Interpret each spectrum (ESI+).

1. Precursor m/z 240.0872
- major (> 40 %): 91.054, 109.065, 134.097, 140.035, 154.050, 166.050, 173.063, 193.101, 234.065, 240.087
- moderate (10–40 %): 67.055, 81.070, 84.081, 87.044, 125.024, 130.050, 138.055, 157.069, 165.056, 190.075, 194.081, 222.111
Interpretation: Best ion formula, uncertain: C11H14NO5+. Confidence 0.88. RT = 52 s.
Assigned peaks: 240.087 C11H14NO5+ (precursor); 194.081 C10H12NO3+ loss of CH2O2; 166.050 C8H8NO3+ loss of C3H6O2; 165.056 C9H9O3+ loss of C2H5NO2; 154.050 C7H8NO3+ loss of C4H6O2; 140.035 C6H6NO3+ loss of C5H8O2; 138.055 C7H8NO2+ loss of C4H6O3; 134.097 C9H12N+ loss of C2H2O5; 130.050 C5H8NO3+ loss of C6H6O2; 125.024 C6H5O3+ loss of C5H9NO2; 109.065 C7H9O+ loss of C4H5NO4; 91.054 C7H7+ loss of C4H7NO5; 87.044 C4H7O2+ loss of C7H7NO3; 84.081 C5H10N+ loss of C6H4O5; 81.070 C6H9+ loss of C5H5NO5; 67.055 C5H7+ loss of C6H7NO5

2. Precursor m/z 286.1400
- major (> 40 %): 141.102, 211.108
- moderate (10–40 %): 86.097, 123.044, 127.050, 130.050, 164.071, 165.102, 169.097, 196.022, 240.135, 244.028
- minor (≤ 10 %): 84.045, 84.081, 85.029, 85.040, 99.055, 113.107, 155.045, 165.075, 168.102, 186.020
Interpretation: Likely formula C12H19N3O5 ([M+H]+, ion C12H20N3O5+). Confidence 0.73. RT = 53 s.
Assigned peaks: 240.135 C11H18N3O3+ loss of CH2O2; 211.108 C10H15N2O3+ loss of C2H5NO2; 169.097 C8H13N2O2+ loss of C4H7NO3; 168.102 C9H14NO2+ loss of C3H6N2O3; 165.102 C9H13N2O+ loss of C3H7NO4; 164.071 C9H10NO2+ loss of C3H10N2O3; 155.045 C6H7N2O3+ loss of C6H13NO2; 141.102 C7H13N2O+ loss of C5H7NO4; 130.050 C5H8NO3+ loss of C7H12N2O2; 127.050 C5H7N2O2+ loss of C7H13NO3; 123.044 C7H7O2+ loss of C5H13N3O3; 113.107 C6H13N2+ loss of C6H7NO5; 99.055 C4H7N2O+ loss of C8H13NO4; 86.097 C5H12N+; 85.040 C3H5N2O+; 85.029 C4H5O2+; 84.081 C5H10N+; 84.045 C4H6NO+

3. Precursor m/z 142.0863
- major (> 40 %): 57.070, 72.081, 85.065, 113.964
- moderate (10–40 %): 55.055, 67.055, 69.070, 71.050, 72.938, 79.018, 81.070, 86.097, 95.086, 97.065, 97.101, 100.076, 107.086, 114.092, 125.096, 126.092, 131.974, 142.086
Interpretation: Likely formula C7H11NO2 ([M+H]+, ion C7H12NO2+). Confidence 0.72. RT = 53 s.
Assigned peaks: 142.086 C7H12NO2+ (precursor); 114.092 C6H12NO+ loss of CO; 100.076 C5H10NO+ loss of C2H2O; 97.065 C6H9O+ loss of CH3NO; 86.097 C5H12N+ loss of C2O2; 85.065 C5H9O+ loss of C2H3NO; 81.070 C6H9+ loss of CH3NO2; 79.018 C5H3O+ loss of C2H9NO; 72.081 C4H10N+ loss of C3H2O2; 71.050 C4H7O+ loss of C3H5NO; 69.070 C5H9+ loss of C2H3NO2; 67.055 C5H7+ loss of C2H5NO2; 57.070 C4H9+ loss of C3H3NO2; 55.055 C4H7+ loss of C3H5NO2

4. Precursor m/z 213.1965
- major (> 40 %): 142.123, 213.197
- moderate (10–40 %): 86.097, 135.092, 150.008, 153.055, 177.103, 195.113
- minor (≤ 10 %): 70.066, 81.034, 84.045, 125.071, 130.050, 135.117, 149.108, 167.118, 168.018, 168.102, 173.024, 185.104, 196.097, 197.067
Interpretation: Likely formula C12H24N2O ([M+H]+, ion C12H25N2O+). Confidence 0.79. RT = 55 s.
Assigned peaks: 213.197 C12H25N2O+ (precursor); 142.123 C8H16NO+ loss of C4H9N; 135.117 C10H15+ loss of C2H10N2O; 86.097 C5H12N+ loss of C7H13NO; 84.045 C4H6NO+ loss of C8H19N; 81.034 C5H5O+ loss of C7H20N2; 70.066 C4H8N+ loss of C8H17NO

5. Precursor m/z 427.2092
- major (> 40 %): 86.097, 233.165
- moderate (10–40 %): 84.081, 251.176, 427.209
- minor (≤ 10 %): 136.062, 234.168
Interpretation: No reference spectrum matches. No formula scored well. Precursor loses C6H8O6 to 251.176. Fragments with one fitting formula: 86.097 C5H12N+, 84.081 C5H10N+. Possible markers: 86.097 (leucine or isoleucine immonium). RT = 60 s

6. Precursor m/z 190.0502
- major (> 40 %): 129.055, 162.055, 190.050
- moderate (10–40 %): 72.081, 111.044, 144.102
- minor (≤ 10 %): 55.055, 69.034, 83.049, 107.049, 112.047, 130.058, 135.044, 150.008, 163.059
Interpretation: [M+H]+ of C10H7NO3; best candidate, uncertain: Kynurenic acid, O=C(O)c1cc(=O)c2ccccc2[nH]1. RT = 68 s

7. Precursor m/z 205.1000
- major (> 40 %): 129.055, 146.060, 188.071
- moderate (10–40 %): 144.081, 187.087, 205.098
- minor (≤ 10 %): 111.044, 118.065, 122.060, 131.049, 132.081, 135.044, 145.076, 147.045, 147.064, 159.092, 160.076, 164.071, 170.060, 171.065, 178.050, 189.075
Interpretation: Likely formula C11H12N2O2 ([M+H]+, ion C11H13N2O2+). Confidence 0.90. RT = 72 s.
Assigned peaks: 205.098 C11H13N2O2+ (precursor); 188.071 C11H10NO2+ loss of NH3; 187.087 C11H11N2O+ loss of H2O; 170.060 C11H8NO+ loss of H2O + NH3; 159.092 C10H11N2+ loss of CH2O2; 147.045 C9H7O2+ loss of C2H6N2; 146.060 C9H8NO+ loss of C2H5NO; 144.081 C10H10N+ loss of CH3NO2; 132.081 C9H10N+ loss of C2H3NO2; 131.049 C9H7O+ loss of C2H6N2O; 118.065 C8H8N+ loss of C3H5NO2; 111.044 C6H7O2+ loss of C5H6N2

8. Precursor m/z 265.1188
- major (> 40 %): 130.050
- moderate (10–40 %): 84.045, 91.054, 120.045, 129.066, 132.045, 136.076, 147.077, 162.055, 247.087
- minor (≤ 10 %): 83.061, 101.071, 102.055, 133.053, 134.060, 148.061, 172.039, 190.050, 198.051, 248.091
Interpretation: Likely formula C13H16N2O4 ([M+H]+, ion C13H17N2O4+). Confidence 0.79. RT = 74 s.
Ranked candidates for C13H16N2O4 [M+H]+: Phenylacetylglutamine, NC(=O)CCC(NC(=O)Cc1ccccc1)C(=O)O 10%; other 90%
Assigned peaks: 162.055 C9H8NO2+ loss of C4H9NO2; 147.077 C5H11N2O3+ loss of C8H6O; 136.076 C8H10NO+ loss of C5H7NO3; 134.060 C8H8NO+ loss of C5H9NO3; 132.045 C8H6NO+ loss of C5H11NO3; 130.050 C5H8NO3+ loss of C8H9NO; 129.066 C5H9N2O2+ loss of C8H8O2; 120.045 C7H6NO+ loss of C6H11NO3; 91.054 C7H7+ loss of C6H10N2O4; 84.045 C4H6NO+ loss of C9H11NO3

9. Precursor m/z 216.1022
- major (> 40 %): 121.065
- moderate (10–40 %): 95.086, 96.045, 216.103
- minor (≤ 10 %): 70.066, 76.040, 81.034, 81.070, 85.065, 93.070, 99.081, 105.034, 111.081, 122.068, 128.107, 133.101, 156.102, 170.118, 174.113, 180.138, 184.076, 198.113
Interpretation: Likely formula C13H13NO2 ([M+H]+, ion C13H14NO2+). This scan alone may not settle the call. Confidence 0.78. RT = 75 s.
Assigned peaks: 216.103 C13H14NO2+ (precursor); 184.076 C12H10NO+ loss of CH4O; 133.101 C10H13+ loss of C3HNO2; 121.065 C8H9O+ loss of C5H5NO; 105.034 C7H5O+ loss of C6H9NO; 96.045 C5H6NO+ loss of C8H8O; 95.086 C7H11+ loss of C6H3NO2; 93.070 C7H9+ loss of C6H5NO2; 85.065 C5H9O+ loss of C8H5NO; 81.070 C6H9+ loss of C7H5NO2; 81.034 C5H5O+ loss of C8H9NO; 70.066 C4H8N+ loss of C9H6O2

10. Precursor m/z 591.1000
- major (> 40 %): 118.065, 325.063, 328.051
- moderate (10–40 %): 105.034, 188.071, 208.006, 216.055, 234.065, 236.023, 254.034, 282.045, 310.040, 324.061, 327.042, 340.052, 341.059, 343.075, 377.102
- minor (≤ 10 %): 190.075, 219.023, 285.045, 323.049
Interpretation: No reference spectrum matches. Formula candidates: C18H29N2O16P2+ (score 0.40, explains 100%). Fragments with one fitting formula: 118.065 C8H8N+. RT = 78 s

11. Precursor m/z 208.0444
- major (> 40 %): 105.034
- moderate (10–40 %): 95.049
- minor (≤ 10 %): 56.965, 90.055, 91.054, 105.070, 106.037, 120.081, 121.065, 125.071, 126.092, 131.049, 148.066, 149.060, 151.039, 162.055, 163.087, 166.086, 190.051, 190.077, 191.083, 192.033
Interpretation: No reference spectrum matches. No formula scored well. Fragments with one fitting formula: 120.081 C8H10N+, 91.054 C7H7+. RT = 79 s

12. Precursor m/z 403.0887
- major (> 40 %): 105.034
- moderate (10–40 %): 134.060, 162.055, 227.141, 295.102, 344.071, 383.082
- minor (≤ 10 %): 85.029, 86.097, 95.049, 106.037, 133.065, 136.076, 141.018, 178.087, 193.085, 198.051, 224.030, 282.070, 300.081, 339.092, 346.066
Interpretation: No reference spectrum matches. No formula scored well. Precursor loses HF to 383.082. Fragments with one fitting formula: 86.097 C5H12N+. RT = 80 s

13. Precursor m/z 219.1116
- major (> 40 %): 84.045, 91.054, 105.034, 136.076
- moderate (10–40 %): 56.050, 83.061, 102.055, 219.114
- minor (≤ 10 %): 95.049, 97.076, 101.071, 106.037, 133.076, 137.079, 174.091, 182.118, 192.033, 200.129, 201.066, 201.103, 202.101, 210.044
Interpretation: Likely formula C12H14N2O2 ([M+H]+, ion C12H15N2O2+). Confidence 0.84. RT = 87 s.
Assigned peaks: 219.114 C12H15N2O2+ (precursor); 136.076 C8H10NO+ loss of C4H5NO; 105.034 C7H5O+ loss of C5H10N2O; 102.055 C4H8NO2+ loss of C8H7N; 101.071 C4H9N2O+ loss of C8H6O; 95.049 C6H7O+ loss of C6H8N2O; 91.054 C7H7+ loss of C5H8N2O2; 84.045 C4H6NO+ loss of C8H9NO; 83.061 C4H7N2+ loss of C8H8O2; 56.050 C3H6N+ loss of C9H9NO2

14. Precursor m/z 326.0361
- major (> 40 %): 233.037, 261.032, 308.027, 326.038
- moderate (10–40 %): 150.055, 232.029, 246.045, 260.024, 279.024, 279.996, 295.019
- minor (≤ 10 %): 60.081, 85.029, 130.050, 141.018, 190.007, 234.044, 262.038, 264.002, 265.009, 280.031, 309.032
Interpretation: [M+H]+ of C11H11N5O3S2, probably Urothion, CSc1c(C(O)CO)sc2nc3nc(N)[nH]c(=O)c3nc12. Confidence 0.76. RT = 89 s.
Ranked candidates for C11H11N5O3S2 [M+H]+: Urothion, CSc1c(C(O)CO)sc2nc3nc(N)[nH]c(=O)c3nc12 76%; other 24%
Assigned peaks: 326.038 C11H12N5O3S2+ (precursor); 308.027 C11H10N5O2S2+ loss of H2O; 295.019 C10H9N5O2S2+•; 280.031 C10H10N5OS2+ loss of CH2O2; 279.996 C9H6N5O2S2+ loss of C2H6O; 279.024 C10H9N5OS2+•; 261.032 C10H7N5O2S+•; 260.024 C10H6N5O2S+ loss of CH6OS; 246.045 C10H8N5OS+ loss of CH4O2S; 234.044 C9H8N5OS+ loss of C2H4O2S; 232.029 C9H6N5OS+ loss of C2H6O2S; 150.055 C8H8NO2+ loss of C3H4N4OS2; 130.050 C5H8NO3+ loss of C6H4N4S2; 85.029 C4H5O2+

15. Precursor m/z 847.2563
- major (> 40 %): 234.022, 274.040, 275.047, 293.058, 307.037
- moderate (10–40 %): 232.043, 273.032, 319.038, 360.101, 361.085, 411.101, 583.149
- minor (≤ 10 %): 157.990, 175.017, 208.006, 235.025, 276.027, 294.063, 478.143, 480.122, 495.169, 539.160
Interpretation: [2M+Na]+ of C15H20N6O8; best candidate, uncertain: N6-Threonylcarbamoyladenosine, CC(O)C(NC(=O)Nc1ncnc2c1ncn2C1OC(CO)C(O)C1O)C(=O)O. Class: Purine nucleosides. This ion alone may not settle the call. Confidence 0.69. RT = 90 s

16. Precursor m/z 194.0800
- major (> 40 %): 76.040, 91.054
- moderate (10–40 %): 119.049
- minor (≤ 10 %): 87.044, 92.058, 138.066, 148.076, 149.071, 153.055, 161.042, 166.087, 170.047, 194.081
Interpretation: [M+H]+ of C10H11NO3, probably Phenylacetylglycine, O=C(O)CNC(=O)Cc1ccccc1. Class: Carboxylic acids and derivatives. Confidence 0.89. RT = 106 s.
Ranked candidates for C10H11NO3 [M+H]+: Phenylacetylglycine, O=C(O)CNC(=O)Cc1ccccc1 89%; other 11%
Assigned peaks: 194.081 C10H12NO3+ (precursor); 119.049 C8H7O+ (piece *C(=O)Cc1ccccc1); 91.054 C7H7+ benzyl/tropylium; 76.040 C2H6NO2+ loss of C8H6O

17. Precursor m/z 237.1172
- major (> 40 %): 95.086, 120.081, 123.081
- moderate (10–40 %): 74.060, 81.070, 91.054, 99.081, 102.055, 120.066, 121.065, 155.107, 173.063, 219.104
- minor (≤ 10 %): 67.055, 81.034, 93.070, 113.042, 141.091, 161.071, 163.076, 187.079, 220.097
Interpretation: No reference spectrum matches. No formula scored well. Fragments with one fitting formula: 120.081 C8H10N+, 95.086 C7H11+, 93.070 C7H9+, 91.054 C7H7+, 81.070 C6H9+, 67.055 C5H7+. Possible markers: 120.081 (phenylalanine immonium), 91.054 (benzyl or tropylium). RT = 107 s

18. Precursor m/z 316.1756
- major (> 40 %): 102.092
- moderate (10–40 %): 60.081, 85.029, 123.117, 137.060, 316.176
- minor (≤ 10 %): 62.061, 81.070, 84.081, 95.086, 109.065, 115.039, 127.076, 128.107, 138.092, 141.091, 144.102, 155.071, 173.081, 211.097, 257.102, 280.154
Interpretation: Tentatively the lipid CAR 8:2;O2 (C15H25NO6, [M+H]+). Confidence 0.53. RT = 110 s.
Assigned peaks: 316.176 C15H26NO6+ (precursor); 257.102 C12H17O6+ loss of C3H9N; 211.097 C11H15O4+ loss of C4H11NO2; 137.060 C8H9O2+ loss of C7H17NO4; 123.117 C9H15+ loss of C6H11NO6; 115.039 C5H7O3+; 109.065 C7H9O+; 102.092 C5H12NO+; 85.029 C4H5O2+; 84.081 C5H10N+; 81.070 C6H9+; 62.061 C2H8NO+; 60.081 C3H10N+

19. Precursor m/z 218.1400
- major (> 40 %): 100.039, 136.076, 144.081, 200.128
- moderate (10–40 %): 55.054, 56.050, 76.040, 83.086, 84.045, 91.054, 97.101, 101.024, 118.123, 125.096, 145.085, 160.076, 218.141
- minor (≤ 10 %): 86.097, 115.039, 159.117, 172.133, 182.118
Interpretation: Best ion formula, uncertain: C10H20NO4+. Confidence 0.55. RT = 111 s.
Assigned peaks: 218.141 C10H20NO4+ (precursor); 200.128 C10H18NO3+ loss of H2O; 182.118 C10H16NO2+ loss of 2 H2O; 172.133 C9H18NO2+ loss of CH2O2; 136.076 C8H10NO+ loss of C2H10O3; 125.096 C8H13O+ loss of C2H7NO3; 118.123 C6H16NO+ loss of C4H4O3; 115.039 C5H7O3+ loss of C5H13NO; 101.024 C4H5O3+ loss of C6H15NO; 100.039 C4H6NO2+ loss of C6H14O2; 97.101 C7H13+ loss of C3H7NO4; 91.054 C7H7+ loss of C3H13NO4; 86.097 C5H12N+ loss of C5H8O4; 84.045 C4H6NO+ loss of C6H14O3; 83.086 C6H11+ loss of C4H9NO4; 76.040 C2H6NO2+ loss of C8H14O2; 56.050 C3H6N+ loss of C7H14O4; 55.054 C4H7+ loss of C6H13NO4

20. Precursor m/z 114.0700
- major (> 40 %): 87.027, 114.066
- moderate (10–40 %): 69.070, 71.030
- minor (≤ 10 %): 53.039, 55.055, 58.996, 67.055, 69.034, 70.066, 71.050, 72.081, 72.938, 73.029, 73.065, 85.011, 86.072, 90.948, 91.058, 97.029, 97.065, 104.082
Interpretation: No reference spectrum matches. No formula scored well. Fragments with one fitting formula: 55.055 C4H7+, 53.039 C4H5+. RT = 112 s

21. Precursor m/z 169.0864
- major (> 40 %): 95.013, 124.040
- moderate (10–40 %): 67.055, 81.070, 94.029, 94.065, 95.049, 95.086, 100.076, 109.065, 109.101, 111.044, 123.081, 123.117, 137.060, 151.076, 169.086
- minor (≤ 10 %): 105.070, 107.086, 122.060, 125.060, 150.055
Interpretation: Likely formula C9H12O3 ([M+H]+, ion C9H13O3+). Confidence 0.83. RT = 113 s.
Assigned peaks: 169.086 C9H13O3+ (precursor); 151.076 C9H11O2+ loss of H2O; 137.060 C8H9O2+ loss of CH4O; 125.060 C7H9O2+ loss of C2H4O; 123.081 C8H11O+ loss of CH2O2; 111.044 C6H7O2+ loss of C3H6O; 109.065 C7H9O+ loss of C2H4O2; 107.086 C8H11+ loss of CH2O3; 105.070 C8H9+ loss of CH2O2 + H2O; 95.086 C7H11+ loss of C2H2O3; 95.049 C6H7O+ loss of C3H6O2; 95.013 C5H3O2+ loss of C4H10O; 81.070 C6H9+ loss of C3H4O3; 67.055 C5H7+ loss of C4H6O3

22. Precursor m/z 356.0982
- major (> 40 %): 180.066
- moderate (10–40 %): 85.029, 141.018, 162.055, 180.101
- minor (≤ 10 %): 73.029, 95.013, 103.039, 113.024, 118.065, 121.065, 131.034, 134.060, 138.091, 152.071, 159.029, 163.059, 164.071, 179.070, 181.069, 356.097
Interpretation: Likely formula C15H17NO9 ([M+H]+, ion C15H18NO9+). Class: Organooxygen compounds. Confidence 0.82. RT = 116 s.
Assigned peaks: 356.097 C15H18NO9+ (precursor); 180.101 C10H14NO2+ loss of C5H4O7; 180.066 C9H10NO3+ loss of C6H8O6; 179.070 C10H11O3+ loss of C5H7NO6; 164.071 C9H10NO2+ loss of C6H8O7; 162.055 C9H8NO2+ loss of C6H10O7; 152.071 C8H10NO2+; 141.018 C6H5O4+; 134.060 C8H8NO+; 131.034 C5H7O4+; 121.065 C8H9O+; 118.065 C8H8N+; 113.024 C5H5O3+; 85.029 C4H5O2+

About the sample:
Organism: Homo sapiens
Mass spectrometer: Q Exactive
Extract: methanol
Material: urine
Method: C18 positive ESI, Q Exactive
Clinical group: healthy
Study: Amerindians UrbanizationGradient
MassIVE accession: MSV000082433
